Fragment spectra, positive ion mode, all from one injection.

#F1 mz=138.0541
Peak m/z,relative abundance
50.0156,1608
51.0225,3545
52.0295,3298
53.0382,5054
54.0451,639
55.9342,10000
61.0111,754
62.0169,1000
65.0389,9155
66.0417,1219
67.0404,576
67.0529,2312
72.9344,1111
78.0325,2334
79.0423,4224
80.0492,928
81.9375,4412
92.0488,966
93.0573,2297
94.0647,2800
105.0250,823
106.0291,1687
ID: Ion formula C7H8NO2+; adduct and structure open. Class: Pyridines and derivatives. (p = 1.00). RT = 3 s.
Fragment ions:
- 51.0225 C4H3+
- 53.0382 C4H5+
- 65.0389 C5H5+
- 67.0529 C5H7+
- 78.0325 C5H4N+
- 80.0492 C5H6N+
- 92.0488 C6H6N+
- 94.0647 C6H8N+
- 106.0291 C6H4NO+

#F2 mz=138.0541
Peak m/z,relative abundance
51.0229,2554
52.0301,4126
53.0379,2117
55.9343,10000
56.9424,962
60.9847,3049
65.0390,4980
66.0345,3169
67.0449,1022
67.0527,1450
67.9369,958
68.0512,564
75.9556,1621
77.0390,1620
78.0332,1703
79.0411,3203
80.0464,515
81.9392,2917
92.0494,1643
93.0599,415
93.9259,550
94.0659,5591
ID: Ion formula C7H8NO2+; adduct and structure open. Class: Pyridines and derivatives. (p = 1.00). RT = 4 s.
Fragment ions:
- 51.0229 C4H3+
- 53.0379 C4H5+
- 65.0390 C5H5+
- 66.0345 C4H4N+
- 67.0527 C5H7+
- 77.0390 C6H5+
- 78.0332 C5H4N+
- 92.0494 C6H6N+
- 94.0659 C6H8N+

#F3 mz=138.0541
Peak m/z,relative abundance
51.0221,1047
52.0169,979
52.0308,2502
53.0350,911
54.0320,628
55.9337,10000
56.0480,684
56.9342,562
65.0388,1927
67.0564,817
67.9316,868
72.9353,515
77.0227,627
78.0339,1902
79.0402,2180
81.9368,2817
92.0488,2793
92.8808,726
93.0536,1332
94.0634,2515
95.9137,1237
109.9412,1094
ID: Ion formula C7H8NO2+; adduct and structure open. Much of the strong signal is not assigned to this ion. RT = 5 s

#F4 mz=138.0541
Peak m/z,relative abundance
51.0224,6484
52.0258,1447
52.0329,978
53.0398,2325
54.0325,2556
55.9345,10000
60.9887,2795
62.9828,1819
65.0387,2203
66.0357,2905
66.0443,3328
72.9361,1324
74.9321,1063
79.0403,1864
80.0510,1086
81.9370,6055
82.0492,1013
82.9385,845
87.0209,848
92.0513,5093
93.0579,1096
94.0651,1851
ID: Ion formula C7H8NO2+; adduct and structure open. A better scan would help confirm this. Much of the strong signal is not assigned to this ion. RT = 7 s

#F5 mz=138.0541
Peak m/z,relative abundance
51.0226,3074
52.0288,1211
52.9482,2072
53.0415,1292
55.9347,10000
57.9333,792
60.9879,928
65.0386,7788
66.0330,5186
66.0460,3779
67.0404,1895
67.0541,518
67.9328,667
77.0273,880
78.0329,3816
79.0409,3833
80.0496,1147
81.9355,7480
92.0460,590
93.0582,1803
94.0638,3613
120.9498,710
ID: Ion formula C7H8NO2+; adduct and structure open. Class: Pyridines and derivatives. (p = 1.00). RT = 8 s.
Fragment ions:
- 51.0226 C4H3+
- 65.0386 C5H5+
- 66.0330 C4H4N+
- 67.0541 C5H7+
- 78.0329 C5H4N+
- 80.0496 C5H6N+
- 94.0638 C6H8N+

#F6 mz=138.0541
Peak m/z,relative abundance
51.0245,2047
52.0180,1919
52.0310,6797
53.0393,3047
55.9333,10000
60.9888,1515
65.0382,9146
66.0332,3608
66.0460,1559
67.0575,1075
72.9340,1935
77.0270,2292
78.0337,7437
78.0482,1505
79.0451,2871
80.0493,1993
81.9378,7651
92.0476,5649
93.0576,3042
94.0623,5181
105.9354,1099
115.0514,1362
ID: Ion formula C7H8NO2+; adduct and structure open. RT = 9 s

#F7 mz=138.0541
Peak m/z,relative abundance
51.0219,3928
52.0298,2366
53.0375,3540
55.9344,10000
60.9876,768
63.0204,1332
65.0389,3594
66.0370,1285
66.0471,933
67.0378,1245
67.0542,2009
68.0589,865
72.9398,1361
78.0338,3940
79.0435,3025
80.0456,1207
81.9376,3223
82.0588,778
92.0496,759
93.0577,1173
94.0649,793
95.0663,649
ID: Ion formula C7H8NO2+; adduct and structure open. Much of the strong signal is not assigned to this ion. RT = 10 s

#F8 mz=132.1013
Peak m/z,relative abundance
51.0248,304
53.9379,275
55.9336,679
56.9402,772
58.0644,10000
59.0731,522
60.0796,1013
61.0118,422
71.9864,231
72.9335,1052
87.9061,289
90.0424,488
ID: C6H14NO2+; most likely C6H13NO2 as [M+H]+. No structure assigned. Class: Carboxylic acids and derivatives. (p = 0.72). RT = 10 s.
Fragment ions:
- 58.0644 C3H8N+
- 60.0796 C3H10N+

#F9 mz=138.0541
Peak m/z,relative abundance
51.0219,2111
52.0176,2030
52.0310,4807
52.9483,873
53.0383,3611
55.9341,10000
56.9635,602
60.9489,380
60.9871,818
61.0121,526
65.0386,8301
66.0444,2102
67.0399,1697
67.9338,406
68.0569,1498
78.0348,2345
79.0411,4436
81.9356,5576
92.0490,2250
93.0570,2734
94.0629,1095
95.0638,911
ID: Ion formula C7H8NO2+; adduct and structure open. Class: Pyridines and derivatives. (p = 1.00). RT = 11 s.
Fragment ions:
- 51.0219 C4H3+
- 52.0176 C3H2N+
- 53.0383 C4H5+
- 65.0386 C5H5+
- 78.0348 C5H4N+
- 92.0490 C6H6N+

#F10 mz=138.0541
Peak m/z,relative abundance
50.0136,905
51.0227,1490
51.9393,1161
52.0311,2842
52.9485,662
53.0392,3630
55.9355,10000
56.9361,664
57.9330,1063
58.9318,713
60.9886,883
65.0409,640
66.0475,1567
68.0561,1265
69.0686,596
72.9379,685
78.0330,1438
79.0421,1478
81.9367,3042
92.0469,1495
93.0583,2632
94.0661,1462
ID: Ion formula C7H8NO2+; adduct and structure open. RT = 12 s

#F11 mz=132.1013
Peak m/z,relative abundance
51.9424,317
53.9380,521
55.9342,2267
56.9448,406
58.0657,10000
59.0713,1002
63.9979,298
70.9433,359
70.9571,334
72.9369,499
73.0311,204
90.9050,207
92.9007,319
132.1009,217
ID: C6H14NO2+; most likely C6H13NO2 as [M+H]+. No structure assigned. Class: Carboxylic acids and derivatives. (p = 0.73). RT = 14 s.
Fragment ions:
- 58.0657 C3H8N+
- 132.1009 precursor

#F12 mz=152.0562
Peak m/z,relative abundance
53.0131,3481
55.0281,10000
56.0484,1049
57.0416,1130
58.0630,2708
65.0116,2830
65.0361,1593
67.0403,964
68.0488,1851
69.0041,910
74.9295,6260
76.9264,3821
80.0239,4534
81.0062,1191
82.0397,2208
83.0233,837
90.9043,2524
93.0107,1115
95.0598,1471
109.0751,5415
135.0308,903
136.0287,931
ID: Ion formula C5H6N5O+; adduct and structure open. A better scan would help confirm this. Much of the strong signal is not assigned to this ion. RT = 19 s

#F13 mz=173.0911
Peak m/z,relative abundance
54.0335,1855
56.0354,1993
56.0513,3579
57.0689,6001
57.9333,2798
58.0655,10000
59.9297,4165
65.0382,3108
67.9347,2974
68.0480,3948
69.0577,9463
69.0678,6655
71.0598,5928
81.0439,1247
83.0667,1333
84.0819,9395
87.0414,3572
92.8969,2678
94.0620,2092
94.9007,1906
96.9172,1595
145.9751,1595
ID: C7H13N2O3+; most likely C7H12N2O3 as [M+H]+. No structure assigned. (p = 0.84). RT = 19 s.
Fragment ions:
- 54.0335 C3H4N+
- 57.0689 C4H9+
- 58.0655 C3H8N+
- 65.0382 C5H5+
- 68.0480 C4H6N+
- 71.0598 C3H7N2+
- 81.0439 C4H5N2+
- 84.0819 C5H10N+

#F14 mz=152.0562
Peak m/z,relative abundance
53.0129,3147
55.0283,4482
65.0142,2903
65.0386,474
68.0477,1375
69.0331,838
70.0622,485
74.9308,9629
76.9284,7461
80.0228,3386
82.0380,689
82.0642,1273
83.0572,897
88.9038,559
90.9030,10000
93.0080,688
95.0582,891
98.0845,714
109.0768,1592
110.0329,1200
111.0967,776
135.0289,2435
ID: Ion formula C5H6N5O+; adduct and structure open. Much of the strong signal is not assigned to this ion. RT = 20 s

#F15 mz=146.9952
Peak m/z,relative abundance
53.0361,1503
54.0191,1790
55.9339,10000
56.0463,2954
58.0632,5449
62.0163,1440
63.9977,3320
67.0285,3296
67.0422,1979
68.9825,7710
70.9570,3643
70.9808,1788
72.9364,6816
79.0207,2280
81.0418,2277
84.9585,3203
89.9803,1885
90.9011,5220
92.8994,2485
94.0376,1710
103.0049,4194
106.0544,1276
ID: Reads as inorganic or metal-containing ion. A better scan would help confirm this. (p = 0.78). RT = 21 s

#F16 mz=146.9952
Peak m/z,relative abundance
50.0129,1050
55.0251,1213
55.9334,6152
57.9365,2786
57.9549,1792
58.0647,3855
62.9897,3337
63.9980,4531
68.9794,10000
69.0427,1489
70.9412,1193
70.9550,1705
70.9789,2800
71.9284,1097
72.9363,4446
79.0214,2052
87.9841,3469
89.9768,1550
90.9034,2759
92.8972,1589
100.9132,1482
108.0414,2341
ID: Reads as inorganic or metal-containing ion. A better scan would help confirm this. (p = 0.77). RT = 21 s

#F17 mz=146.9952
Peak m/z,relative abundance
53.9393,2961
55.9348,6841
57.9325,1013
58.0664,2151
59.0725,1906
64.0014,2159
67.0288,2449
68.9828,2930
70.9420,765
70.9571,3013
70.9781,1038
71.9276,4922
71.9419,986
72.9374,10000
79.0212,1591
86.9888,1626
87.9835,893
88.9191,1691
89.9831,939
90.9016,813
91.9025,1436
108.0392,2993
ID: Reads as inorganic or metal-containing ion. A better scan would help confirm this. (p = 0.78). RT = 22 s

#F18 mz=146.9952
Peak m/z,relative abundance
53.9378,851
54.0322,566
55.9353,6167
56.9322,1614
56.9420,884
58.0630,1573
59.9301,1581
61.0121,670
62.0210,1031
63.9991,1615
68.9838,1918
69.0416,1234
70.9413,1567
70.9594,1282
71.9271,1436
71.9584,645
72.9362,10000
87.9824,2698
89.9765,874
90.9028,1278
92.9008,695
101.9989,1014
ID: Reads as inorganic or metal-containing ion. A better scan would help confirm this. (p = 0.78). RT = 22 s

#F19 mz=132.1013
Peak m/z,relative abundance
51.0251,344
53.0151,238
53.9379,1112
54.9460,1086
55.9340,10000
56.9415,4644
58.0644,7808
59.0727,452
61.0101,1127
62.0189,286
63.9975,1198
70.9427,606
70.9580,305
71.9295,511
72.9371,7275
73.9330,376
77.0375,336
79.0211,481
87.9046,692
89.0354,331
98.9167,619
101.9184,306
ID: Tentative composition C6H14NO2+. A better scan would help confirm this. Much of the strong signal is not assigned to this ion. RT = 22 s

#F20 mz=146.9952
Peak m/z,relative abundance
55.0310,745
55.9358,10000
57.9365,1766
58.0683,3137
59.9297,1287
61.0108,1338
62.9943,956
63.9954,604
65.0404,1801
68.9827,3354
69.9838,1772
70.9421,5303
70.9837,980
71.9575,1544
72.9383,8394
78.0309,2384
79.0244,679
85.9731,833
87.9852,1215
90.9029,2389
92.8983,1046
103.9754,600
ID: Reads as inorganic or metal-containing ion. (p = 0.80). RT = 23 s

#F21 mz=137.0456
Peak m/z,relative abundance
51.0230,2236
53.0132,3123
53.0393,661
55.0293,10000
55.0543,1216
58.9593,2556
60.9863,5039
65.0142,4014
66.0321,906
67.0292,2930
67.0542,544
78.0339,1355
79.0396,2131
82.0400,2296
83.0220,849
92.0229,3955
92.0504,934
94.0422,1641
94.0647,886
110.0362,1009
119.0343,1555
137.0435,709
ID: Tentatively Hypoxanthine, Oc1ncnc2nc[nH]c12 (C5H4N4O, [M+H]+). Class: Imidazopyrimidines. (p = 0.68). RT = 24 s.
Fragment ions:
- 53.0132 C2HN2+
- 55.0293 C2H3N2+
- 65.0142 C3HN2+
- 67.0292 C3H3N2+
- 82.0400 C3H4N3+
- 92.0229 C4H2N3+
- 110.0362 C4H4N3O+
- 119.0343 C5H3N4+
Possible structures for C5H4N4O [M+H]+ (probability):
- Hypoxanthine, Oc1ncnc2nc[nH]c12 68%
- Allopurinol, Oc1ncnc2n[nH]cc12 7%
- not listed 25%

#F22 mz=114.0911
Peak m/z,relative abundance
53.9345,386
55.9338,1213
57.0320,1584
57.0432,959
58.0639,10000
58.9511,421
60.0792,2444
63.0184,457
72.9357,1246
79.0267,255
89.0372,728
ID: C6H12NO+; most likely C6H11NO as [M+H]+. No structure assigned. A better scan would help confirm this. (p = 0.90). RT = 25 s.
Fragment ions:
- 57.0320 C3H5O+
- 58.0639 C3H8N+
- 60.0792 C3H10N+

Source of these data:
Species named by the depositors: Marine sponges, algae and tunicates
Study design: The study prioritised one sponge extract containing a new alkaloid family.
Run details: material: marine sponge n-BuOH extract; extract: n-BuOH partition of EtOH extract; method: UPLC-QTOF MS/MS, Agilent 6545
Dataset: Marine Specimens Lab
